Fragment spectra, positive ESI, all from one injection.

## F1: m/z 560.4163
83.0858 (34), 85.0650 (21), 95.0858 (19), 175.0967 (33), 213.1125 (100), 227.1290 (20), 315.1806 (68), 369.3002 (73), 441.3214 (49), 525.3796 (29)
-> Tentative composition C30H58NO8+. RT = 11.6 min.
Peak assignments: 525.3796 = C30H53O7+ (H2O + NH3 lost) | 441.3214 = C25H45O6+ | 369.3002 = C22H41O4+ | 315.1806 = C16H27O6+ | 227.1290 = C12H19O4+ | 213.1125 = C11H17O4+ | 175.0967 = C8H15O4+ | 95.0858 = C7H11+ | 85.0650 = C5H9O+ | 83.0858 = C6H11+

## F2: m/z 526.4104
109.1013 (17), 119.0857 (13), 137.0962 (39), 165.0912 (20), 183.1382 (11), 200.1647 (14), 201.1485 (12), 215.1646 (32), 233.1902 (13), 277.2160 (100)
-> Tentative composition C30H56NO6+. RT = 11.6 min.
Peak assignments: 277.2160 = C18H29O2+ | 233.1902 = C16H25O+ | 215.1646 = C12H23O3+ | 201.1485 = C11H21O3+ | 200.1647 = C11H22NO2+ | 183.1382 = C11H19O2+ | 165.0912 = C10H13O2+ | 137.0962 = C9H13O+ | 119.0857 = C9H11+ | 109.1013 = C8H13+

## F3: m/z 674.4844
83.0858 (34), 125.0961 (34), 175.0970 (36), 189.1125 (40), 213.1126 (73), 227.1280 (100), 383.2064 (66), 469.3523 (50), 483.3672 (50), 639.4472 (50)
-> Tentative composition C36H68NO10+. RT = 11.5 min.
Peak assignments: 639.4472 = C36H63O9+ (H2O + NH3 lost) | 483.3672 = C28H51O6+ | 469.3523 = C27H49O6+ | 227.1280 = C12H19O4+ | 213.1126 = C11H17O4+ | 189.1125 = C9H17O4+ | 175.0970 = C8H15O4+ | 125.0961 = C8H13O+ | 83.0858 = C6H11+

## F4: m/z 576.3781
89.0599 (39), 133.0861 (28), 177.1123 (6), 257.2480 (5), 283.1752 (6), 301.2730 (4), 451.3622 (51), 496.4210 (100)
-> Precursor loses SO3 to 496.4210. Low-mass fragments fit 133.0861 C6H13O3+, 89.0599 C4H9O2+. Commonly read as 133.0861 (polyethylene glycol unit), 89.0599 (polyethylene glycol unit), though other structures fit. No formula scored well. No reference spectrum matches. RT = 11.4 min

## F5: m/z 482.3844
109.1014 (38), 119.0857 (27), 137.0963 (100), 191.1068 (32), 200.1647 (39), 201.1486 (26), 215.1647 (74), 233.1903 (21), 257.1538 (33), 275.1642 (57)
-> Tentative composition C28H52NO5+. RT = 11.7 min.
Peak assignments: 257.1538 = C17H21O2+ | 233.1903 = C16H25O+ | 215.1647 = C12H23O3+ | 201.1486 = C11H21O3+ | 200.1647 = C11H22NO2+ | 191.1068 = C12H15O2+ | 137.0963 = C9H13O+ | 119.0857 = C9H11+ | 109.1014 = C8H13+

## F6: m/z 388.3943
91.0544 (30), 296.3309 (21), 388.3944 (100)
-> N-Benzyldimethylstearyl ammonium, CCCCCCCCCCCCCCCCCC[N+](C)(C)Cc1ccccc1 or a close isomer (C27H50N, [M]+). Class: Benzene and substituted derivatives. RT = 11.3 min.
Peak assignments: 388.3944 = C27H50N+ precursor | 296.3309 = C20H42N+ (C7H8 lost) | 91.0544 = C7H7+
Candidates for C27H50N [M]+, with the chance of each: N-Benzyldimethylstearyl ammonium, CCCCCCCCCCCCCCCCCC[N+](C)(C)Cc1ccccc1: 97% | none of these: 3%

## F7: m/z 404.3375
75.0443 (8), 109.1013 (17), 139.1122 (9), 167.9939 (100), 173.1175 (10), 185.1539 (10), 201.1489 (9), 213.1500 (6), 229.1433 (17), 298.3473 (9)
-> Tentative composition C22H46NO5+. RT = 11.5 min

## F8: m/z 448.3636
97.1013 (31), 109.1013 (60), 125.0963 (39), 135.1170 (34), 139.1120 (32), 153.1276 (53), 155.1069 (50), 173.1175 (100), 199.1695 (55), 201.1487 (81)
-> C24H50NO6+; most likely C24H46O6 as [M+NH4]+. No structure assigned. RT = 11.3 min.
Peak assignments: 201.1487 = C11H21O3+ | 199.1695 = C12H23O2+ | 173.1175 = C9H17O3+ | 155.1069 = C9H15O2+ | 153.1276 = C10H17O+ | 139.1120 = C9H15O+ | 135.1170 = C10H15+ | 125.0963 = C8H13O+ | 109.1013 = C8H13+ | 97.1013 = C7H13+

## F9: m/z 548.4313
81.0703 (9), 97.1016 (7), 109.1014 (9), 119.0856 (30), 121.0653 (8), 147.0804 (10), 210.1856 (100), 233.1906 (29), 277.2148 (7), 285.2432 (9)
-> Tentative composition C33H58NO5+. RT = 11.3 min.
Peak assignments: 285.2432 = C17H33O3+ | 233.1906 = C16H25O+ | 210.1856 = C13H24NO+ | 147.0804 = C10H11O+ | 121.0653 = C8H9O+ | 119.0856 = C9H11+ | 109.1014 = C8H13+ | 97.1016 = C7H13+ | 81.0703 = C6H9+

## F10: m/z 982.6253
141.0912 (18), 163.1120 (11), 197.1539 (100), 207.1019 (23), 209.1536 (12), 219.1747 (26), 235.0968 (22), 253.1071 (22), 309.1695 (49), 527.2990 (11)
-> Low-mass fragments fit 163.1120 C11H15O+, 141.0912 C8H13O2+. No formula scored well. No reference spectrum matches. RT = 11.5 min

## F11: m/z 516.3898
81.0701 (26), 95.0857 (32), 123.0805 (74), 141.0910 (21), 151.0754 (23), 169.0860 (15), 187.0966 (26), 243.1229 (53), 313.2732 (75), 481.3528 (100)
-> Tentative composition C28H54NO7+. RT = 11.4 min.
Peak assignments: 481.3528 = C28H49O6+ (H2O + NH3 lost) | 313.2732 = C19H37O3+ | 243.1229 = C12H19O5+ | 187.0966 = C9H15O4+ | 169.0860 = C9H13O3+ | 151.0754 = C9H11O2+ | 141.0910 = C8H13O2+ | 123.0805 = C8H11O+ | 95.0857 = C7H11+ | 81.0701 = C6H9+

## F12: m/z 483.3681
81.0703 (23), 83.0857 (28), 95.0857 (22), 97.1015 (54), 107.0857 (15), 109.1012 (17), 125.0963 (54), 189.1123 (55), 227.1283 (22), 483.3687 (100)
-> Tentative composition C28H51O6+. Possibly formed in the source. RT = 11.4 min.
Peak assignments: 483.3687 = C28H51O6+ precursor | 227.1283 = C12H19O4+ | 189.1123 = C9H17O4+ | 125.0963 = C8H13O+ | 109.1012 = C8H13+ | 107.0857 = C8H11+ | 97.1015 = C7H13+ | 95.0857 = C7H11+ | 83.0857 = C6H11+ | 81.0703 = C6H9+

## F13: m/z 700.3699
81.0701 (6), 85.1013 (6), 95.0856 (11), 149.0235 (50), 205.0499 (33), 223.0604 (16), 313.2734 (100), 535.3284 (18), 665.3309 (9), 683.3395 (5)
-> Ranked ion formulas (unconfirmed): C38H54NO11+, score 0.62. If C38H54NO11+: fragments: 665.3309 C38H49O10+, 535.3284 C30H47O8+, 313.2734 C19H37O3+, 223.0604 C11H11O5+, 205.0499 C11H9O4+, 149.0235 C8H5O3+, 95.0856 C7H11+, 85.1013 C6H13+, 81.0701 C6H9+. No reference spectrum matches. RT = 11.7 min

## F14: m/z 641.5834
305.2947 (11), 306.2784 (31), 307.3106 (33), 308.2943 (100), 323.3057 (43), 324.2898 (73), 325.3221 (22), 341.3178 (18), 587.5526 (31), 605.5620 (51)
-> C38H77N2O5+; most likely C38H76N2O5 as [M+H]+. No structure assigned. Class: Fatty Acyls. RT = 11.3 min.
Peak assignments: 605.5620 = C38H73N2O3+ (2 H2O lost) | 587.5526 = C38H71N2O2+ (3 H2O lost) | 341.3178 = C20H41N2O2+ | 325.3221 = C20H41N2O+ | 324.2898 = C20H38NO2+ | 323.3057 = C20H39N2O+ | 308.2943 = C20H38NO+ | 307.3106 = C20H39N2+ | 306.2784 = C20H36NO+ | 305.2947 = C20H37N2+
Candidates for C38H76N2O5 [M+H]+, with the chance of each: CCCCCCC(O)CCCCCCCCCCC(=O)NCCNC(=O)CCCCCCCCCCC(O)CCCCCCO (in silico): 17% | none of these: 83%

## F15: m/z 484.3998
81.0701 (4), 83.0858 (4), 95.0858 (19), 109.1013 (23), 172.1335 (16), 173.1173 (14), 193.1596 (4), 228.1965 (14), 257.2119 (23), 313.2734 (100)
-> Tentative composition C28H54NO5+. RT = 11.5 min.
Peak assignments: 313.2734 = C19H37O3+ | 257.2119 = C15H29O3+ | 228.1965 = C13H26NO2+ | 193.1596 = C13H21O+ | 173.1173 = C9H17O3+ | 172.1335 = C9H18NO2+ | 109.1013 = C8H13+ | 95.0858 = C7H11+ | 83.0858 = C6H11+ | 81.0701 = C6H9+

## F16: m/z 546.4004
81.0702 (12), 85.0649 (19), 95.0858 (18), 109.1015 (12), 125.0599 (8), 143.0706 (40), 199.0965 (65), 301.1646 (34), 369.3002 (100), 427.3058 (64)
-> Tentative composition C29H56NO8+. RT = 11.5 min.
Peak assignments: 427.3058 = C24H43O6+ | 369.3002 = C22H41O4+ | 301.1646 = C15H25O6+ | 199.0965 = C10H15O4+ | 143.0706 = C7H11O3+ | 125.0599 = C7H9O2+ | 109.1015 = C8H13+ | 95.0858 = C7H11+ | 85.0649 = C5H9O+ | 81.0702 = C6H9+

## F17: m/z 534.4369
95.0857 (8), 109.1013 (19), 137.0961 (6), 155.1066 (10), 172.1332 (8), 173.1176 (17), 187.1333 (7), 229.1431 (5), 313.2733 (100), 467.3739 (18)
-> Tentative composition C29H60NO7+. RT = 11.6 min.
Peak assignments: 467.3739 = C28H51O5+ (CH9NO2 lost) | 313.2733 = C19H37O3+ | 229.1431 = C12H21O4+ | 187.1333 = C10H19O3+ | 173.1176 = C9H17O3+ | 172.1332 = C9H18NO2+ | 155.1066 = C9H15O2+ | 137.0961 = C9H13O+ | 109.1013 = C8H13+ | 95.0857 = C7H11+

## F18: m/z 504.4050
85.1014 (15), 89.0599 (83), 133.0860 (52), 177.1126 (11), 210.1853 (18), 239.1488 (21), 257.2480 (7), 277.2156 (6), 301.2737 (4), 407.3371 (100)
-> Low-mass fragments fit 133.0860 C6H13O3+, 89.0599 C4H9O2+, 85.1014 C6H13+. Commonly read as 133.0860 (polyethylene glycol unit), 89.0599 (polyethylene glycol unit), though other structures fit. No formula scored well. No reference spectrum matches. RT = 11.4 min

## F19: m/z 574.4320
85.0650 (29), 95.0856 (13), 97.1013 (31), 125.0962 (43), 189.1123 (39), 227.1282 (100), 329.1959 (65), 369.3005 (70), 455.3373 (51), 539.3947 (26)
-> Tentative composition C31H60NO8+. RT = 11.7 min.
Peak assignments: 539.3947 = C31H55O7+ (H2O + NH3 lost) | 455.3373 = C26H47O6+ | 369.3005 = C22H41O4+ | 329.1959 = C17H29O6+ | 227.1282 = C12H19O4+ | 189.1123 = C9H17O4+ | 125.0962 = C8H13O+ | 97.1013 = C7H13+ | 95.0856 = C7H11+ | 85.0650 = C5H9O+

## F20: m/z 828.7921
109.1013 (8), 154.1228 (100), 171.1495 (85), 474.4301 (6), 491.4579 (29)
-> Low-mass fragments fit 171.1495 C9H19N2O+, 154.1228 C9H16NO+, 109.1013 C8H13+. No formula scored well. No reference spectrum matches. RT = 11.6 min

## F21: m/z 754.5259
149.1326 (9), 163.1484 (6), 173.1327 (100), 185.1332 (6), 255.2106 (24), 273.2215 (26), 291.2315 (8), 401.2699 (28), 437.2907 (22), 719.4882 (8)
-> Ranked ion formulas (unconfirmed): C45H72NO8+, score 0.61. If C45H72NO8+: fragments: 719.4882 C45H67O7+, 437.2907 C25H41O6+, 401.2699 C25H37O4+, 291.2315 C19H31O2+, 273.2215 C19H29O+, 255.2106 C19H27+, 185.1332 C14H17+, 173.1327 C13H17+, 163.1484 C12H19+, 149.1326 C11H17+. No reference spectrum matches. RT = 11.7 min

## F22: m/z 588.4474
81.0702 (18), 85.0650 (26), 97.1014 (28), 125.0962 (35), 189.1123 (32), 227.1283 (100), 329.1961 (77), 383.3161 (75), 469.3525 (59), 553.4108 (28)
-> Tentative composition C32H62NO8+. RT = 11.9 min.
Peak assignments: 553.4108 = C32H57O7+ (H2O + NH3 lost) | 469.3525 = C27H49O6+ | 383.3161 = C23H43O4+ | 329.1961 = C17H29O6+ | 227.1283 = C12H19O4+ | 189.1123 = C9H17O4+ | 125.0962 = C8H13O+ | 97.1014 = C7H13+ | 85.0650 = C5H9O+ | 81.0702 = C6H9+

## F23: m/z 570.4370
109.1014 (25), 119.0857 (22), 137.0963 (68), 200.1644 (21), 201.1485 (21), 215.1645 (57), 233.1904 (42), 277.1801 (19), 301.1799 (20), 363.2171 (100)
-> Ranked ion formulas (unconfirmed): C32H60NO7+, score 0.68. If C32H60NO7+: assigned ions: 301.1799 C19H25O3+, 277.1801 C17H25O3+, 233.1904 C16H25O+, 215.1645 C12H23O3+, 201.1485 C11H21O3+, 200.1644 C11H22NO2+, 137.0963 C9H13O+, 119.0857 C9H11+, 109.1014 C8H13+. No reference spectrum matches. RT = 11.5 min

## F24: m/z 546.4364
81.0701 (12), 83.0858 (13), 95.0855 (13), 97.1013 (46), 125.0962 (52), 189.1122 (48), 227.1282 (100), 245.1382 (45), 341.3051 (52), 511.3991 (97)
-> C30H60NO7+; most likely C30H56O7 as [M+NH4]+. No structure assigned. Class: Glycerolipids. RT = 11.8 min.
Peak assignments: 511.3991 = C30H55O6+ (H2O + NH3 lost) | 341.3051 = C21H41O3+ | 245.1382 = C12H21O5+ | 227.1282 = C12H19O4+ | 189.1122 = C9H17O4+ | 125.0962 = C8H13O+ | 97.1013 = C7H13+ | 95.0855 = C7H11+ | 83.0858 = C6H11+ | 81.0701 = C6H9+

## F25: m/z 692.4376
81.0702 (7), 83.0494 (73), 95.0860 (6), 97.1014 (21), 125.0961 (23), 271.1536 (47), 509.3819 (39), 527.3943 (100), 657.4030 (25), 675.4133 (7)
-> Precursor loses H2O + NH3 to 657.4030. Low-mass fragments fit 125.0961 C8H13O+, 97.1014 C7H13+, 95.0860 C7H11+, 83.0494 C5H7O+, 81.0702 C6H9+. No formula scored well. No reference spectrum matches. RT = 12.0 min

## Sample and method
Instrument: Q-Exactive
Run type: blank
Method: Q-Exactive LC-MS/MS
Data set: DOM Scripps Pier - 02162016
Tags: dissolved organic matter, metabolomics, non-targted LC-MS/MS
